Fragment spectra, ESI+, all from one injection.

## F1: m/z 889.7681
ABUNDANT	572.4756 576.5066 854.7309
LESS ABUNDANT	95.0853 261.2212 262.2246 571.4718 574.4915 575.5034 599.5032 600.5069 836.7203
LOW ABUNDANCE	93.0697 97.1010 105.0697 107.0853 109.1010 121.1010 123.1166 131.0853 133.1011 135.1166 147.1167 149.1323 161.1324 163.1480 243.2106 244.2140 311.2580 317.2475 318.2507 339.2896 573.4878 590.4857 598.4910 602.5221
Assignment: Ion formula probably C55H102NO7+. Observed at 10.0 min. CE 35.

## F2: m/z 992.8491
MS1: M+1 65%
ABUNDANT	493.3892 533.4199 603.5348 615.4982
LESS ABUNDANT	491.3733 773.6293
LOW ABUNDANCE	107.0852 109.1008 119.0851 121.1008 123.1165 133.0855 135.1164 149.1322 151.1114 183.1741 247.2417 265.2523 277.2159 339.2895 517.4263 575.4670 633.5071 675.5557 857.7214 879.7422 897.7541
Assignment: Small ions: 135.1164 C10H15+, 121.1008 C9H13+, 109.1008 C8H13+. Observed at 10.0 min. CE 35.

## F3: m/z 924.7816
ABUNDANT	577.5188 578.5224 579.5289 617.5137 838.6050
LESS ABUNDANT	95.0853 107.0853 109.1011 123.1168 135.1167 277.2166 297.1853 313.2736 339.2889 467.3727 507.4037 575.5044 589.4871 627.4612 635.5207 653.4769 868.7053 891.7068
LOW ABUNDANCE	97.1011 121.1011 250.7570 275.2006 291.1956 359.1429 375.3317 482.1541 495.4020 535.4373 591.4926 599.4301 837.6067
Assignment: Ion formula probably C55H104NO9+. What was isolated is the M+2 isotope of that ion. The spectrum may be mixed. Observed at 10.1 min. CE 35.

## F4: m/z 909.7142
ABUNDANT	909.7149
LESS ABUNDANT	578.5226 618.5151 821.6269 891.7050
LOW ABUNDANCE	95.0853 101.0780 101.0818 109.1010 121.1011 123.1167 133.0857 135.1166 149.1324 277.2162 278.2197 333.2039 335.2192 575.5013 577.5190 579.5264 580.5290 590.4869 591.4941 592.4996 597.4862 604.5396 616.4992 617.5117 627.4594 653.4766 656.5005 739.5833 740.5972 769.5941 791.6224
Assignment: Ion formula probably C55H98NaO8+. The spectrum may be mixed. Observed at 10.1 min. CE 35.
Peaks: m/z 909.7149 C55H98NaO8+ precursor; m/z 891.7050 C55H96NaO7+ (H2O lost); m/z 821.6269 C50H86NaO7+ (C5H12O lost); m/z 653.4766 C39H66NaO6+; m/z 591.4941 C35H68NaO5+; m/z 577.5190 C37H69O4+; m/z 335.2192 C18H32NaO4+; m/z 277.2162 C18H29O2+; m/z 149.1324 C11H17+; m/z 135.1166 C10H15+; m/z 123.1167 C9H15+; m/z 121.1011 C9H13+; m/z 109.1010 C8H13+; m/z 95.0853 C7H11+

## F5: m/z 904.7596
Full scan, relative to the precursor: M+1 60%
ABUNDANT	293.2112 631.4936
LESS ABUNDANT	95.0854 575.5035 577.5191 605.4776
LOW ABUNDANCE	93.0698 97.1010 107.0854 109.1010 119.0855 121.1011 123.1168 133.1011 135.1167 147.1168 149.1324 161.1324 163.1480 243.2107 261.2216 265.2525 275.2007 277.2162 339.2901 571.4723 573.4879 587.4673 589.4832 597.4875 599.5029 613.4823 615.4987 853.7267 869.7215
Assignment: Ion formula probably C55H102NO8+. Observed at 10.1 min. CE 35.
Peaks: m/z 869.7215 C55H97O7+ (H2O + NH3 lost); m/z 631.4936 C39H67O6+; m/z 615.4987 C39H67O5+; m/z 605.4776 C37H65O6+; m/z 599.5029 C39H67O4+; m/z 589.4832 C37H65O5+; m/z 587.4673 C37H63O5+; m/z 577.5191 C37H69O4+; m/z 575.5035 C37H67O4+; m/z 573.4879 C37H65O4+; m/z 571.4723 C37H63O4+; m/z 293.2112 C18H29O3+; m/z 277.2162 C18H29O2+; m/z 275.2007 C18H27O2+; m/z 261.2216 C18H29O+; m/z 149.1324 C11H17+; m/z 135.1167 C10H15+; m/z 121.1011 C9H13+; m/z 109.1010 C8H13+; m/z 107.0854 C8H11+; m/z 97.1010 C7H13+; m/z 95.0854 C7H11+; m/z 93.0698 C7H9+

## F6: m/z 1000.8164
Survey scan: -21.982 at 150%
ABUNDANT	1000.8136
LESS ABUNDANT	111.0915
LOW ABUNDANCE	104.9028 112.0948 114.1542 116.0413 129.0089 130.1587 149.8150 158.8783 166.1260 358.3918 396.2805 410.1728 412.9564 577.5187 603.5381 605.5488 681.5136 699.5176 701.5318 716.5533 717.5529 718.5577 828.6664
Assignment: Small ions: 130.1587 C8H20N+, 111.0915 C6H11N2+. Observed at 10.1 min. CE 35.

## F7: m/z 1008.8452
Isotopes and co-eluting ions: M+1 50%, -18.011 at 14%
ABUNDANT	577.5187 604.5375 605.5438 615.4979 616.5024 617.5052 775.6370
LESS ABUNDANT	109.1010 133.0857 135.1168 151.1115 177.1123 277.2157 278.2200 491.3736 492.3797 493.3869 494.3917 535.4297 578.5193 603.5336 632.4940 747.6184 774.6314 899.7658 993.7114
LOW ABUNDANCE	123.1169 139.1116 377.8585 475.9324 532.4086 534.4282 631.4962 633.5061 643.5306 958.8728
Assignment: Small ions: 151.1115 C10H15O+, 139.1116 C9H15O+, 135.1168 C10H15+, 123.1169 C9H15+, 109.1010 C8H13+. Observed at 10.1 min. CE 35.

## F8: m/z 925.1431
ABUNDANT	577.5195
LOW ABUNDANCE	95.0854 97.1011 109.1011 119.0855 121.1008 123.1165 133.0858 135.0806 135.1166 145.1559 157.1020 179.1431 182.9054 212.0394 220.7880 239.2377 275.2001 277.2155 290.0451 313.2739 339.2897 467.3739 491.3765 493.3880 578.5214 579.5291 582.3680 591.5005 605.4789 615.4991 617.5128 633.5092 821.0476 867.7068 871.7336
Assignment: Small ions: 135.1166 C10H15+, 121.1008 C9H13+, 109.1011 C8H13+, 95.0854 C7H11+. The spectrum may be mixed. Observed at 10.1 min. CE 35.

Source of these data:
Source: Homo sapiens
MS platform: Obitrap ID-X Tribrid
Study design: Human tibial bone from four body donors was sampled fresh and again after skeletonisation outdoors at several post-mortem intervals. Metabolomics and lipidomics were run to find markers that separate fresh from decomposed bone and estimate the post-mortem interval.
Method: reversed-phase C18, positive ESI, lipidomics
Clinical group: deceased body donor
Material: tibial bone
Time: 2-10 days (fresh, pre-placement)
Decomposition stage: Fresh
Title: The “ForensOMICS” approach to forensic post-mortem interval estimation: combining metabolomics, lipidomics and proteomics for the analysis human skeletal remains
